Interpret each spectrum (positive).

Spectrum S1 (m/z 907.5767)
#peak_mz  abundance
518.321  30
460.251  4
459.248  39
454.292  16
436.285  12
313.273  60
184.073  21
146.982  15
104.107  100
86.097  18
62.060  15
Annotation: Tentatively the lipid LPE 16:0 (C21H44NO7P, [2M+H]+). Another ion of the same compound would help confirm this. Estimated probability 0.55. Retention time: 4.3 min.

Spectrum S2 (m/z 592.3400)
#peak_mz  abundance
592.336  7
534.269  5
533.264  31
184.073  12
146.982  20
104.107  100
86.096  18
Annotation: Main product ions: 533.264 C27H43NaO7P+, 146.982 C2H5NaO4P+, 104.107 C5H14NO+. Tentatively the lipid LPC 22:5 (C30H52NO7P, [M+Na]+). Estimated probability 0.57. Retention time: 4.3 min.

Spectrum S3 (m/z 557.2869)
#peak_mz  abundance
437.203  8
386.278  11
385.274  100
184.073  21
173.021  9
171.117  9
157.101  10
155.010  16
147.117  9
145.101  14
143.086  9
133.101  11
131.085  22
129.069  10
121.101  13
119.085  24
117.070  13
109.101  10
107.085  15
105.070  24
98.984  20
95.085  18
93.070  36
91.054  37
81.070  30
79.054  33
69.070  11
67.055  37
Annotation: Tentatively the lipid LPG 22:6 (C28H45O9P, [M+H]+). Estimated probability 0.64. Retention time: 4.3 min.

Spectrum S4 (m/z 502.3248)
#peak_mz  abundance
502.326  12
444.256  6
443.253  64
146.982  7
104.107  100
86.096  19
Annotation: Neutral losses: C3H9N to 443.253. Fragment formulas: 443.253 C21H41NaO6P+, 104.107 C5H14NO+. Likely formula C24H50NO6P ([M+Na]+, ion C24H50NNaO6P+). Estimated probability 1.00. Retention time: 4.2 min.

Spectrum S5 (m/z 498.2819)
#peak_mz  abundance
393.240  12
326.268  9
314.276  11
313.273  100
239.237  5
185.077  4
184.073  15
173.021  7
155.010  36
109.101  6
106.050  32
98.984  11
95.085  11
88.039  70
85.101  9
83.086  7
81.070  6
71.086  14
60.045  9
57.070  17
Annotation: Peaks explained: 313.273 C19H37O3+, 88.039 C3H6NO2+. Tentatively the lipid LPS 16:0 (C22H44NO9P, [M+H]+). Estimated probability 0.61. Retention time: 4.2 min.

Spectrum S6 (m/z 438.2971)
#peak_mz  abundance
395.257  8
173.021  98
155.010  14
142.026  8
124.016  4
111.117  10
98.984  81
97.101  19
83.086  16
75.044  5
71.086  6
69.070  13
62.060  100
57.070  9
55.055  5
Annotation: Fragment formulas: 173.021 C3H10O6P+, 155.010 C3H8O5P+, 98.984 H4O4P+, 97.101 C7H13+, 83.086 C6H11+, 62.060 C2H8NO+. Likely formula C21H44NO6P ([M+H]+, ion C21H45NO6P+). Estimated probability 0.99. Retention time: 4.2 min.

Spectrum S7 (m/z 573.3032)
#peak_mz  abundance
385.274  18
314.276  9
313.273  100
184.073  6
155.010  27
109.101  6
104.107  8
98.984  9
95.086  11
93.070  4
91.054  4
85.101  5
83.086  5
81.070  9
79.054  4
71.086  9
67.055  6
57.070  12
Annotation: Fragments: 313.273 C19H37O3+, 155.010 C3H8O5P+, 98.984 H4O4P+, 95.086 C7H11+, 71.086 C5H11+, 57.070 C4H9+. Likely the lipid LPI 16:0 (C25H49O12P, [M+H]+). Estimated probability 0.76. Retention time: 4.2 min.

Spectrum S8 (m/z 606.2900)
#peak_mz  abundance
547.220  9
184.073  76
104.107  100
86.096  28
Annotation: Fragments with one fitting formula: 104.107 C5H14NO+, 86.096 C5H12N+. Commonly read as 104.107 (choline), though other structures fit. Retention time: 4.2 min.

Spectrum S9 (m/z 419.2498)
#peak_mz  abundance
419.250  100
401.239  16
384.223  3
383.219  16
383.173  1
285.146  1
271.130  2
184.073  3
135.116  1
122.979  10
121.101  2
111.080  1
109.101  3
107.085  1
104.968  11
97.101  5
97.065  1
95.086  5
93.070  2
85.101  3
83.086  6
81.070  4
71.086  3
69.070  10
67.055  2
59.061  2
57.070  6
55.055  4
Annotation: Neutral losses: H2O to 401.239. Fragments with one fitting formula: 97.101 C7H13+, 95.086 C7H11+, 83.086 C6H11+, 69.070 C5H9+, 57.070 C4H9+. Retention time: 4.2 min.

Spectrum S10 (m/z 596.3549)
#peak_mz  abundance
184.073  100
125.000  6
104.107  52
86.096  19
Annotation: Assigned ions: 184.073 C5H15NO4P+, 125.000 C2H6O4P+, 104.107 C5H14NO+, 86.096 C5H12N+. Likely the lipid PC 20:1;O2 (C28H54NO10P, [M+H]+). Estimated probability 0.81. Retention time: 4.4 min.

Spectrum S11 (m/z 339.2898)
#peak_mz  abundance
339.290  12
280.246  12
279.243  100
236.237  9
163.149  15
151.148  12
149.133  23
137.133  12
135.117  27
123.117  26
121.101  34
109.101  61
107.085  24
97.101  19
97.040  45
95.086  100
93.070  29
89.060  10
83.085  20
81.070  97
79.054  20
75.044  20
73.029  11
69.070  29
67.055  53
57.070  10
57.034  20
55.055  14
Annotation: Peaks explained: 109.101 C8H13+, 95.086 C7H11+, 81.070 C6H9+, 67.055 C5H7+. Ion formula C21H39O3+; adduct and structure open. May be an in-source fragment. Estimated probability 1.00. Retention time: 4.3 min.

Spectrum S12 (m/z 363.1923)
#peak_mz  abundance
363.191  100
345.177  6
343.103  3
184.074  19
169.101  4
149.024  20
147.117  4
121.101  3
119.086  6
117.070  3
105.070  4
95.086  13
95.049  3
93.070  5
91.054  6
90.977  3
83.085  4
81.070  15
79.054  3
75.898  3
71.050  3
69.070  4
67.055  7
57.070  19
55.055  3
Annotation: Fragments with one fitting formula: 119.086 C9H11+, 95.086 C7H11+, 81.070 C6H9+, 67.055 C5H7+, 57.070 C4H9+. Formula candidates: C17H32O6P+, score 0.62. If right, neutral C17H31O6P, [M+H]+. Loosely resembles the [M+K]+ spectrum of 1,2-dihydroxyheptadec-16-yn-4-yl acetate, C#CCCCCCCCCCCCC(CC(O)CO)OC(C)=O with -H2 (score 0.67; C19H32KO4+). Retention time: 4.2 min.

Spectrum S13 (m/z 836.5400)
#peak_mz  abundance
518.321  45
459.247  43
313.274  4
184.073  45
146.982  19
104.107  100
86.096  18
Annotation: Fragments with one fitting formula: 104.107 C5H14NO+, 86.096 C5H12N+. Commonly read as 104.107 (choline), though other structures fit. Retention time: 4.3 min.

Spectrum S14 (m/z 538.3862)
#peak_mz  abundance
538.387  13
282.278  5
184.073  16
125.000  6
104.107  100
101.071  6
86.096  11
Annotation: Tentatively the lipid LPC 19:0 (C27H56NO7P, [M+H]+). Estimated probability 0.54. Retention time: 4.4 min.

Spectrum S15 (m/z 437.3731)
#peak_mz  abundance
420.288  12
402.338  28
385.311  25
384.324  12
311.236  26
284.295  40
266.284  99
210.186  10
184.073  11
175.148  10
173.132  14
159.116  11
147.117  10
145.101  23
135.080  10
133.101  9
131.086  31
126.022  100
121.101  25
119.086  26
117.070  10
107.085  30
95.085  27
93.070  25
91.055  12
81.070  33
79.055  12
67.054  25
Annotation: Best ion formula, uncertain: C26H49N2O3+. Estimated probability 0.53. Retention time: 4.4 min.

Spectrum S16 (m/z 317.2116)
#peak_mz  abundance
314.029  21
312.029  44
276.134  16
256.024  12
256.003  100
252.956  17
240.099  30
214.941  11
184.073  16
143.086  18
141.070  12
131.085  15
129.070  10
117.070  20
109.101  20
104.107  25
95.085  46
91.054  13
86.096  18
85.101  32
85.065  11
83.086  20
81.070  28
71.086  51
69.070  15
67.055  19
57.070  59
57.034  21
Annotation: Fragments with one fitting formula: 95.085 C7H11+, 85.101 C6H13+, 81.070 C6H9+, 71.086 C5H11+, 57.070 C4H9+. Retention time: 4.3 min.

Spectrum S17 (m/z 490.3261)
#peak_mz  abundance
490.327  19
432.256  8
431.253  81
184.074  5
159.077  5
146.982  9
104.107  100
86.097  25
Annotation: Neutral losses: C3H9N to 431.253. Likely the lipid LPC O-15:0 (C23H50NO6P, [M+Na]+). Estimated probability 0.72. Retention time: 4.2 min.

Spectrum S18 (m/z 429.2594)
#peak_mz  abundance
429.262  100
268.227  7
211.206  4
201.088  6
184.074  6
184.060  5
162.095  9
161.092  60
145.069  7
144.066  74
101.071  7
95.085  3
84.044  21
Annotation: Best ion formula, uncertain: C24H38NaO5+. Another ion of the same compound would help confirm this. Much of the strong signal is not assigned to this ion. Retention time: 4.2 min.

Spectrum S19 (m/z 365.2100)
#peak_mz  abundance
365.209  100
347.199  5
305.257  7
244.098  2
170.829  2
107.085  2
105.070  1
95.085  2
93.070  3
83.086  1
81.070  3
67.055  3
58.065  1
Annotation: Fragments with one fitting formula: 107.085 C8H11+, 95.085 C7H11+, 93.070 C7H9+, 81.070 C6H9+, 67.055 C5H7+. Retention time: 4.4 min.

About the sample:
Source given for the study: environmental samples
Acquired on: Q Exactive
Preparation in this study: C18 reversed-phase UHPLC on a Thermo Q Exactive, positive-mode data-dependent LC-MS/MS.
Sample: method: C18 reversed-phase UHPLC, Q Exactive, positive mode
Dataset: EMP 500 Metabolomics
Accession: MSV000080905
